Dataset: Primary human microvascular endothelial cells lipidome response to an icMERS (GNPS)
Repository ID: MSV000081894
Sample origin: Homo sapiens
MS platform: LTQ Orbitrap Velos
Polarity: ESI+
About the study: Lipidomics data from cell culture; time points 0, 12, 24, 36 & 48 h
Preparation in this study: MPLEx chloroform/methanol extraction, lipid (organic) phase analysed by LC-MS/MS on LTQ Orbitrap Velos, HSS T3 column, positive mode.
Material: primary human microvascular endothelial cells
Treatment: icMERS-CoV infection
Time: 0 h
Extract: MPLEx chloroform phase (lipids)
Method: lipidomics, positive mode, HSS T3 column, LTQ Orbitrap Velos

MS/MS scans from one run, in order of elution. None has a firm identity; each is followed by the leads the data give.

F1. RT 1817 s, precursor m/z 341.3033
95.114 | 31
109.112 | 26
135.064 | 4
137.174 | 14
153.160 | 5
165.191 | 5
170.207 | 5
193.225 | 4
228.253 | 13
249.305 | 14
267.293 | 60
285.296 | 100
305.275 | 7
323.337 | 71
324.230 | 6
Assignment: Tentative composition C21H41O3+. This scan alone may not settle the call.

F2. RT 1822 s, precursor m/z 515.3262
347.140 | 16 [C19H24O4P+ (loss of C12H24)]
403.203 | 100 [C23H32O4P+ (loss of C8H16)]
459.265 | 45 [C27H40O4P+ (loss of C4H8)]
515.327 | 6 [C31H48O4P+ (precursor)]
Assignment: Likely formula C31H47O4P ([M+H]+, ion C31H48O4P+). Estimated probability 0.85.

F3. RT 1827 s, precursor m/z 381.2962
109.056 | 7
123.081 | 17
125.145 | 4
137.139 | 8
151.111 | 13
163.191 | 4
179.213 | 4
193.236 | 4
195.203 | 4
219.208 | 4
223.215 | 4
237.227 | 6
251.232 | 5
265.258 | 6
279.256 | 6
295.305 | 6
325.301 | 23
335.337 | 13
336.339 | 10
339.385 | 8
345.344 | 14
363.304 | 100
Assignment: Tentative composition C21H42NaO4+. This scan alone may not settle the call.

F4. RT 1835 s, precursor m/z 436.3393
92.902 | 5
95.085 | 9 [C7H11+]
97.101 | 7 [C7H13+]
111.116 | 7 [C8H15+]
113.059 | 10 [C6H9O2+]
123.080 | 8 [C8H11O+]
123.117 | 19 [C9H15+]
124.120 | 10
133.853 | 7
137.132 | 11 [C10H17+]
140.143 | 15
149.023 | 100 [C8H5O3+]
149.130 | 7
151.148 | 11 [C11H19+]
167.034 | 15 [C8H7O4+]
210.148 | 14 [C12H20NO2+]
221.167 | 7
231.007 | 6
296.239 | 8
309.127 | 6
353.101 | 7
418.365 | 9
Assignment: The ion is C26H46NO4+. Class: Benzene and substituted derivatives. This scan alone may not settle the call. Estimated probability 0.96.
Possible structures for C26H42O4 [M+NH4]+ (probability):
  10% Dinonyl phthalate, CCCCCCCCCOC(=O)c1ccccc1C(=O)OCCCCCCCCC
  6% 2-octadecoxycarbonylbenzoic acid, CCCCCCCCCCCCCCCCCCOC(=O)c1ccccc1C(=O)O
  4% Octyl decyl phthalate, CCCCCCCCCCOC(=O)c1ccccc1C(=O)OCCCCCCCC
  3% 2-(16-methylheptadecan-7-yloxycarbonyl)benzoic acid, CCCCCCC(CCCCCCCCC(C)C)OC(=O)c1ccccc1C(=O)O
  3% 2-(2-methylheptadecan-4-yloxycarbonyl)benzoic acid, CCCCCCCCCCCCCC(CC(C)C)OC(=O)c1ccccc1C(=O)O
  74% other

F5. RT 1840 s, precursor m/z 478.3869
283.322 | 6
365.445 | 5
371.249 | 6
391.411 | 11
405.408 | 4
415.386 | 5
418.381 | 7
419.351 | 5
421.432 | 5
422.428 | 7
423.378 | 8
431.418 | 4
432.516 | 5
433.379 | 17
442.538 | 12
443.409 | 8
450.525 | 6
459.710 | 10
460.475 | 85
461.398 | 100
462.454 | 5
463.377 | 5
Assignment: Tentative composition C29H52NO4+. This scan alone may not settle the call. Much of the strong signal is not assigned to this ion.

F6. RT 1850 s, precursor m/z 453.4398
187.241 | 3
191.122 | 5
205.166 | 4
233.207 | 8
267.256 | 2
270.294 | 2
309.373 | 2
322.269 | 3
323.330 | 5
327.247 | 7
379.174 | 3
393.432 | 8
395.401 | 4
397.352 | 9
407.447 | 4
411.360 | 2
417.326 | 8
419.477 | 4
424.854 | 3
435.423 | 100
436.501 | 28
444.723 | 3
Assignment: The ion is C28H57N2O2+. This scan alone may not settle the call.

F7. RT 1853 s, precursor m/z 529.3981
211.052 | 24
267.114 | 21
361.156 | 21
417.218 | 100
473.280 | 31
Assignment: Tentative composition C32H53N2O4+. This ion alone may not settle the call. Much of the strong signal is not assigned to this ion.

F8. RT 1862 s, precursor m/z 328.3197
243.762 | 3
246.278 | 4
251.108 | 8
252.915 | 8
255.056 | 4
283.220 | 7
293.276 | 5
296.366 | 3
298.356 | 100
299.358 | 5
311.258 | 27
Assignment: The ion is C20H42NO2+.

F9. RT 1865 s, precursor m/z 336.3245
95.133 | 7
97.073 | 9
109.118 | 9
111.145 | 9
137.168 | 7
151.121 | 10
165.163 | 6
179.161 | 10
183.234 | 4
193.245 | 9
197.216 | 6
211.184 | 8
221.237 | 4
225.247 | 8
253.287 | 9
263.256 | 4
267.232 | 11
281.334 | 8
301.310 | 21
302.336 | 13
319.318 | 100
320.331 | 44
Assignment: Tentative composition C22H42NO+. This scan alone may not settle the call. Much of the strong signal is not assigned to this ion.

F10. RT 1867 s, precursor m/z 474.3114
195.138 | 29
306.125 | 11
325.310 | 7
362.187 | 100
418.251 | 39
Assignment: Losses from the precursor: C4H8 to 418.251. Ranked ion formulas (unconfirmed): C28H45NO3P+ (96% of fragment height). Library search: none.

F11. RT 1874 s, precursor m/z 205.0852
123.158 | 3
135.121 | 13
146.965 | 5
149.060 | 100 [C9H9O2+ (loss of C3H4O)]
163.206 | 5
164.163 | 3
177.136 | 2
187.148 | 10
Assignment: Tentative composition C12H13O3+. Estimated probability 0.83.

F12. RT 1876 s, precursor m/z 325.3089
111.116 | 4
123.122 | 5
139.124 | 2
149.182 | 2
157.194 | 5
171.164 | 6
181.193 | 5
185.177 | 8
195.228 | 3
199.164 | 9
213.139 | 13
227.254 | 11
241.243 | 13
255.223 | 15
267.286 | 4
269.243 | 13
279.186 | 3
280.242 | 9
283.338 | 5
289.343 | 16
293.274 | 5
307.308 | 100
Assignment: The ion is C21H41O2+. This scan alone may not settle the call. Much of the strong signal is not assigned to this ion.

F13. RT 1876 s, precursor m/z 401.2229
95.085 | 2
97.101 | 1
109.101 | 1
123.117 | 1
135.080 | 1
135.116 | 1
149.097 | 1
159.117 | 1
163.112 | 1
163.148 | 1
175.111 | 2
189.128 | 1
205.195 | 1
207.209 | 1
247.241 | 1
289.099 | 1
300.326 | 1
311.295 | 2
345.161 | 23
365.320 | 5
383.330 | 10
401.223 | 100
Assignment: Losses from the precursor: C4H8 to 345.161. Small ions: 95.085 C7H11+. No confident formula. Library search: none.

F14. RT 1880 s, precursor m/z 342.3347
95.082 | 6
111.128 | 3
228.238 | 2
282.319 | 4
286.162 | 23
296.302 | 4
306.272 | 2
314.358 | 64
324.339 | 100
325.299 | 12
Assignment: Tentative composition C21H44NO2+. This scan alone may not settle the call.

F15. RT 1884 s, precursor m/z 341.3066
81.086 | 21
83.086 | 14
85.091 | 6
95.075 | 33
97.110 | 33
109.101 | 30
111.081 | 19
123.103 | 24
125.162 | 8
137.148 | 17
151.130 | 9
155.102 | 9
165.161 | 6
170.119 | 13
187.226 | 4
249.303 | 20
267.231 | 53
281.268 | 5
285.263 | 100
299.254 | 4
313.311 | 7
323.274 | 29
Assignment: Small ions: 109.101 C8H13+, 83.086 C6H11+. No confident formula. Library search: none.

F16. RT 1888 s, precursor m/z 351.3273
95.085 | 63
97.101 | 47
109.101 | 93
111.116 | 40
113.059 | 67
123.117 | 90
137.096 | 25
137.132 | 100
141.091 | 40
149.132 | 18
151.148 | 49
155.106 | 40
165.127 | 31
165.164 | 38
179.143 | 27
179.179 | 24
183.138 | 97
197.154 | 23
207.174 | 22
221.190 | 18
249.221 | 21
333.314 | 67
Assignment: Small ions: 165.164 C12H21+, 165.127 C11H17O+, 155.106 C9H15O2+, 151.148 C11H19+, 149.132 C11H17+, 141.091 C8H13O2+, 137.132 C10H17+, 137.096 C9H13O+, 123.117 C9H15+, 113.059 C6H9O2+, 111.116 C8H15+, 109.101 C8H13+, 97.101 C7H13+, 95.085 C7H11+. No confident formula. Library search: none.

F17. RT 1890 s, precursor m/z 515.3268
227.200 | 3
347.140 | 17 [C19H24O4P+ (loss of C12H24)]
403.203 | 100 [C23H32O4P+ (loss of C8H16)]
459.265 | 44 [C27H40O4P+ (loss of C4H8)]
515.327 | 6 [C31H48O4P+ (precursor)]
Assignment: Likely formula C31H47O4P ([M+H]+, ion C31H48O4P+). Estimated probability 0.85.

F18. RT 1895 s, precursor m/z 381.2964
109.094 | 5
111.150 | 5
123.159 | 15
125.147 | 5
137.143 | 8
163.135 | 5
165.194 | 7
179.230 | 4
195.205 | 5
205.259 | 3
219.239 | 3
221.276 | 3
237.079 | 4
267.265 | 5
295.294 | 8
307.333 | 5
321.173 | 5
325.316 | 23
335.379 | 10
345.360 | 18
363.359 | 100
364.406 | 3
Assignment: Tentative composition C21H42NaO4+. This scan alone may not settle the call.

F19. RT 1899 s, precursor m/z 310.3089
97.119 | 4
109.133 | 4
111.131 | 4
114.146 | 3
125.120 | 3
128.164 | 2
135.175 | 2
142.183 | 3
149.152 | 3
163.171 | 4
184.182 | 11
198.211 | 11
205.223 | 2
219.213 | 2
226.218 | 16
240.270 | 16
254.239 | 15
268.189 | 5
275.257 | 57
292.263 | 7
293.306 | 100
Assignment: Tentative composition C20H40NO+.

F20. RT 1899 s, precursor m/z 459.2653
149.023 | 3
149.059 | 2
197.036 | 9 [C9H10O3P+]
291.077 | 37 [C15H16O4P+ (loss of C12H24)]
347.140 | 100 [C19H24O4P+ (loss of C8H16)]
403.202 | 94 [C23H32O4P+ (loss of C4H8)]
459.259 | 2 [C27H40O4P+ (precursor)]
Assignment: Tentative composition C27H40O4P+. Estimated probability 0.54.

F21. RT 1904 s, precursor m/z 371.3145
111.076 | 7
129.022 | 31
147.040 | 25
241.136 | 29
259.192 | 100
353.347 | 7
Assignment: The ion is C22H43O4+. This scan alone may not settle the call.

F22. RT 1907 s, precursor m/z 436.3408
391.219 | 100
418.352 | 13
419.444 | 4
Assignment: Tentative composition C26H46NO4+. Much of the strong signal is not assigned to this ion.
